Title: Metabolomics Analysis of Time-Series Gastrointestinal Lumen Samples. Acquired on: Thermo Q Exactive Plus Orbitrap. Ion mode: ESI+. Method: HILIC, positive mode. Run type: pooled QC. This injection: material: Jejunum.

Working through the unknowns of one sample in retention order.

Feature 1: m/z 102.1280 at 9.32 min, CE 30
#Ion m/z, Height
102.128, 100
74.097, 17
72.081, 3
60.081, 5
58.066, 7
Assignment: Tentatively Triethylamine, CCN(CC)CC (C6H15N, [M+H]+).
Assigned peaks: 102.128 C6H16N+ (precursor); 74.097 C4H12N+ (loss of C2H4); 72.081 C4H10N+ (loss of C2H6); 60.081 C3H10N+ (loss of C3H6); 58.066 C3H8N+ (loss of C3H8)
Ranked candidates for C6H15N [M+H]+: Triethylamine, CCN(CC)CC 0.60; not listed 0.40

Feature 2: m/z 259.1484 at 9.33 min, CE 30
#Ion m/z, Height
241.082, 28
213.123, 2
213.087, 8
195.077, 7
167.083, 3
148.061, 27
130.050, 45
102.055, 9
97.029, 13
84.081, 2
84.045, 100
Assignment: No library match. Formula: undetermined. Low-mass fragments fit 102.055 C4H8NO2+, 97.029 C5H5O2+, 84.045 C4H6NO+. Often a marker: 84.045 (glutamate or glutamine fragment); isomers are possible.

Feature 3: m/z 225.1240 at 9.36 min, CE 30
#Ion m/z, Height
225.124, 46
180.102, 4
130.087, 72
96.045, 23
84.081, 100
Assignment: Composition C11H17N2O3+; not identified further.
Assigned peaks: 225.124 C11H17N2O3+ (precursor); 180.102 C10H14NO2+ (loss of CH3NO); 130.087 C6H12NO2+ (loss of C5H5NO); 96.045 C5H6NO+; 84.081 C5H10N+
Ranked candidates: 2-amino-6-(3-hydroxypyridin-1-ium-1-yl)hexanoic acid, NC(CCCC[n+]1cccc(O)c1)C(=O)O as [M]+ 0.30; NC(CCCCn1ccc(=O)cc1)C(=O)O as [M+H]+ (in silico) 0.04; not listed 0.66

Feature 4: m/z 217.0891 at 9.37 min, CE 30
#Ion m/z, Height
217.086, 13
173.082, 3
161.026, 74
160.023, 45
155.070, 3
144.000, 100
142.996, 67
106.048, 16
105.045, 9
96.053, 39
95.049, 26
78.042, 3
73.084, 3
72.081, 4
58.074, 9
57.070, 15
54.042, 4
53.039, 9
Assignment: Reads as magnesium adduct ion (MgC4H16N3O4Na+).

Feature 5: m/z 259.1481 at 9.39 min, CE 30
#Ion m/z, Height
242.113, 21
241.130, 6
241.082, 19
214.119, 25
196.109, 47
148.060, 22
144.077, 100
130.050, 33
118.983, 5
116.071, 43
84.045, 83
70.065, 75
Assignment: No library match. Formula: undetermined. Low-mass fragments fit 116.071 C5H10NO2+, 84.045 C4H6NO+, 70.065 C4H8N+. Often a marker: 84.045 (glutamate or glutamine fragment), 70.065 (proline immonium); isomers are possible.

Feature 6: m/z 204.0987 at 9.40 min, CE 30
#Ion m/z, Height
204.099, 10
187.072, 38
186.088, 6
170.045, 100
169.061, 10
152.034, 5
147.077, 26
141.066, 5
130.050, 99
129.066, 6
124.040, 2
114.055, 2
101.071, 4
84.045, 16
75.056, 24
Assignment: Composition C7H14N3O4+; not identified further. Likely class: Carboxylic acids and derivatives.
Assigned peaks: 204.099 C7H14N3O4+ (precursor); 187.072 C7H11N2O4+ (loss of NH3); 186.088 C7H12N3O3+ (loss of H2O); 169.061 C7H9N2O3+ (loss of H2O + NH3); 147.077 C5H11N2O3+ (loss of C2H3NO); 141.066 C6H9N2O2+ (loss of CH5NO2); 130.050 C5H8NO3+ (loss of C2H6N2O); 129.066 C5H9N2O2+ (loss of C2H5NO2); 101.071 C4H9N2O+; 84.045 C4H6NO+; 75.056 C2H7N2O+

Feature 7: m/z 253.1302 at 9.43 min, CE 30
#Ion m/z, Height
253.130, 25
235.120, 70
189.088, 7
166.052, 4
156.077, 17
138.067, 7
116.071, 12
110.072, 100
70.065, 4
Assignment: Tentatively Histidylproline, NC(Cc1c[nH]cn1)C(=O)N1CCCC1C(=O)O or a related isomer (C11H16N4O3, [M+H]+).
Assigned peaks: 253.130 C11H17N4O3+ (precursor); 235.120 C11H15N4O2+ (loss of H2O); 156.077 C6H10N3O2+ (loss of C5H7NO); 138.067 C6H8N3O+; 116.071 C5H10NO2+; 110.072 C5H8N3+; 70.065 C4H8N+
Ranked candidates for C11H16N4O3 [M+H]+: Histidylproline, NC(Cc1c[nH]cn1)C(=O)N1CCCC1C(=O)O 0.54; Pro-His, O=C(O)C(Cc1cnc[nH]1)NC(=O)C1CCCN1 0.03; not listed 0.43

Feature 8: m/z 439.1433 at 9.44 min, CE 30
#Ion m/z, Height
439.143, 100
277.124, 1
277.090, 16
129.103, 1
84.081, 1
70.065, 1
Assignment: Best ion formula, uncertain: C15H28NaO13+.
Assigned peaks: 439.143 C15H28NaO13+ (precursor); 277.090 C9H18NaO8+
Ranked candidates for C15H28O13 [M+Na]+: OCC(O)COC1OC(CO)C(OC2OC(CO)C(O)C(O)C2O)C(O)C1O 0.07; 2-(D-glucopyranosyloxy)-3-hydroxypropyl D-galactopyranoside, OCC(COC1OC(CO)C(O)C(O)C1O)OC1OC(CO)C(O)C(O)C1O 0.03; OCC(O)COC1OC(C(O)CO)C(O)C1OC1OC(CO)C(O)C(O)C1O 0.03; not listed 0.87

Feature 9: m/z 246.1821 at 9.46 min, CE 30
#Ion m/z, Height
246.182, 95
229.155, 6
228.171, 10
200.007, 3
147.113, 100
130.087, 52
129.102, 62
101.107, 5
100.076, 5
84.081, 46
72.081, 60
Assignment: Tentatively Valyllysine, CC(C)C(N)C(=O)NC(CCCCN)C(=O)O or a related isomer (C11H23N3O3, [M+H]+). Likely class: Carboxylic acids and derivatives.
Assigned peaks: 246.182 C11H24N3O3+ (precursor); 229.155 C11H21N2O3+ (loss of NH3); 228.171 C11H22N3O2+ (loss of H2O); 147.113 C6H15N2O2+ (loss of C5H9NO); 130.087 C6H12NO2+; 129.102 C6H13N2O+; 101.107 C5H13N2+; 100.076 C5H10NO+; 84.081 C5H10N+; 72.081 C4H10N+
Ranked candidates for C11H23N3O3 [M+H]+: Valyllysine, CC(C)C(N)C(=O)NC(CCCCN)C(=O)O 0.62; not listed 0.38

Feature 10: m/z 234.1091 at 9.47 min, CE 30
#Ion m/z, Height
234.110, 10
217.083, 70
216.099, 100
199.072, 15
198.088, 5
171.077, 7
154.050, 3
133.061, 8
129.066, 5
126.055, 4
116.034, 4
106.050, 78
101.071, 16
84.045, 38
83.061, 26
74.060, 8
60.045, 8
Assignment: Tentatively Glutaminyl-serine, NC(=O)CCC(N)C(=O)NC(CO)C(=O)O or a related isomer (C8H15N3O5, [M+H]+).
Assigned peaks: 234.110 C8H16N3O5+ (precursor); 217.083 C8H13N2O5+ (loss of NH3); 216.099 C8H14N3O4+ (loss of H2O); 199.072 C8H11N2O4+ (loss of H2O + NH3); 198.088 C8H12N3O3+ (loss of 2 H2O); 171.077 C7H11N2O3+ (loss of CH5NO2); 133.061 C4H9N2O3+; 129.066 C5H9N2O2+; 106.050 C3H8NO3+; 101.071 C4H9N2O+; 84.045 C4H6NO+; 83.061 C4H7N2+; 74.060 C3H8NO+; 60.045 C2H6NO+
Ranked candidates for C8H15N3O5 [M+H]+: Glutaminyl-serine, NC(=O)CCC(N)C(=O)NC(CO)C(=O)O 0.54; not listed 0.46

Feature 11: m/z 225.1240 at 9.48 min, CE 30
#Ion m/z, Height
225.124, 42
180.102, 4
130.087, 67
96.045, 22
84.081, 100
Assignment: Composition C11H17N2O3+; not identified further.
Assigned peaks: 225.124 C11H17N2O3+ (precursor); 130.087 C6H12NO2+ (loss of C5H5NO); 96.045 C5H6NO+; 84.081 C5H10N+
Ranked candidates: 2-amino-6-(3-hydroxypyridin-1-ium-1-yl)hexanoic acid, NC(CCCC[n+]1cccc(O)c1)C(=O)O as [M]+ 0.30; NC(CCCCn1ccc(=O)cc1)C(=O)O as [M+H]+ (in silico) 0.04; not listed 0.66

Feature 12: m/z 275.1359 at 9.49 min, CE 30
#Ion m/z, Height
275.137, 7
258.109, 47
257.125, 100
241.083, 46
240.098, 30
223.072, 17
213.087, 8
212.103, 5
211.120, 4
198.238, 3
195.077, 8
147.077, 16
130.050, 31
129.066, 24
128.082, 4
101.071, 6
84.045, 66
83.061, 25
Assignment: Tentatively H-Gln-Gln-OH, NC(=O)CCC(N)C(=O)NC(CCC(N)=O)C(=O)O or a related isomer (C10H18N4O5, [M+H]+).
Assigned peaks: 275.137 C10H19N4O5+ (precursor); 258.109 C10H16N3O5+ (loss of NH3); 257.125 C10H17N4O4+ (loss of H2O); 240.098 C10H14N3O4+ (loss of H2O + NH3); 213.087 C9H13N2O4+ (loss of CH6N2O); 212.103 C9H14N3O3+ (loss of CH5NO2); 195.077 C9H11N2O3+ (loss of CH8N2O2); 147.077 C5H11N2O3+; 130.050 C5H8NO3+; 129.066 C5H9N2O2+; 128.082 C5H10N3O+; 101.071 C4H9N2O+; 84.045 C4H6NO+; 83.061 C4H7N2+
Ranked candidates for C10H18N4O5 [M+H]+: H-Gln-Gln-OH, NC(=O)CCC(N)C(=O)NC(CCC(N)=O)C(=O)O 0.42; not listed 0.58

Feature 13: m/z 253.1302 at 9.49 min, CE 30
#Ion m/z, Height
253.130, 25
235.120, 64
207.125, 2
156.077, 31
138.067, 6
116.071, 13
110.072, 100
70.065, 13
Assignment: Tentatively Histidylproline, NC(Cc1c[nH]cn1)C(=O)N1CCCC1C(=O)O or a related isomer (C11H16N4O3, [M+H]+). Likely class: Carboxylic acids and derivatives.
Assigned peaks: 253.130 C11H17N4O3+ (precursor); 235.120 C11H15N4O2+ (loss of H2O); 156.077 C6H10N3O2+ (loss of C5H7NO); 138.067 C6H8N3O+; 116.071 C5H10NO2+; 110.072 C5H8N3+; 70.065 C4H8N+
Ranked candidates for C11H16N4O3 [M+H]+: Histidylproline, NC(Cc1c[nH]cn1)C(=O)N1CCCC1C(=O)O 0.54; Pro-His, O=C(O)C(Cc1cnc[nH]1)NC(=O)C1CCCN1 0.03; not listed 0.43

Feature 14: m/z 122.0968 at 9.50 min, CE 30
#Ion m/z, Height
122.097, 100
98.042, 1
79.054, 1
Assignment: Composition C8H12N+; not identified further. This scan alone may not settle the call.
Assigned peaks: 122.097 C8H12N+ (precursor); 79.054 C6H7+ (loss of C2H5N)

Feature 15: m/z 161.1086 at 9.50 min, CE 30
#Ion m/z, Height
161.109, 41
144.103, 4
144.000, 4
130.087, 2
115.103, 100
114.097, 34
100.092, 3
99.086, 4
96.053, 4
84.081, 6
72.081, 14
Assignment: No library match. Formula: undetermined. Mass differences fit CH2O2 to 115.103.
